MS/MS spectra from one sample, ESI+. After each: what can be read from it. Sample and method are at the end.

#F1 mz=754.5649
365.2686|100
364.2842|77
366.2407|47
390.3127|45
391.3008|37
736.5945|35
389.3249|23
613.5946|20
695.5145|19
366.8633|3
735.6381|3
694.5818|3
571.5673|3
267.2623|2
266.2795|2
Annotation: Candidate ion formulas, none certain: C43H82NO5P2+ (79% of fragment height). Retention time: 3390 s.

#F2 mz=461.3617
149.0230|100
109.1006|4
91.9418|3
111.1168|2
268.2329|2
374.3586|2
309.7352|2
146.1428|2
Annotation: Ion formula probably C29H49O4+. Estimated probability 0.72. Retention time: 3396 s.
Candidates for C29H48O4 [M+H]+, with the chance of each: 1-O-decyl 2-O-undecyl benzene-1,2-dicarboxylate, CCCCCCCCCCCOC(=O)c1ccccc1C(=O)OCCCCCCCCCC: 22%; 1-O-decyl 2-O-(9-methyldecyl) benzene-1,2-dicarboxylate, CCCCCCCCCCOC(=O)c1ccccc1C(=O)OCCCCCCCCC(C)C: 9%; 2-O-(8-methylnonyl) 1-O-undecyl benzene-1,2-dicarboxylate, CCCCCCCCCCCOC(=O)c1ccccc1C(=O)OCCCCCCCC(C)C: 6%; CCCCCCCCCCCCCCOC(=O)c1ccccc1C(=O)OC(C)CCC(C)C: 4%; something else: 59%

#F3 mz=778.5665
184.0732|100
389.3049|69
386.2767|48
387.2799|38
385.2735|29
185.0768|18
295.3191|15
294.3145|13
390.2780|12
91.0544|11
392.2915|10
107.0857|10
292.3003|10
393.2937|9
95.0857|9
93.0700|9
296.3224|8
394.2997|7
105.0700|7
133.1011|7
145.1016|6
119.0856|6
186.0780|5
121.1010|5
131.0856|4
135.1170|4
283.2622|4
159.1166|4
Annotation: Fragments with one fitting formula: 107.0857 C8H11+, 95.0857 C7H11+, 91.0544 C7H7+. Retention time: 3399 s.

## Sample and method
Source: Mus musculus
Instrument: LTQ Orbitrap Velos Pro
Sample metadata: treatment: mock inoculation (PBS); material: lung; method: lipidomics LC-MS/MS positive mode, LTQ Orbitrap Velos Pro; time: 7 days
Project: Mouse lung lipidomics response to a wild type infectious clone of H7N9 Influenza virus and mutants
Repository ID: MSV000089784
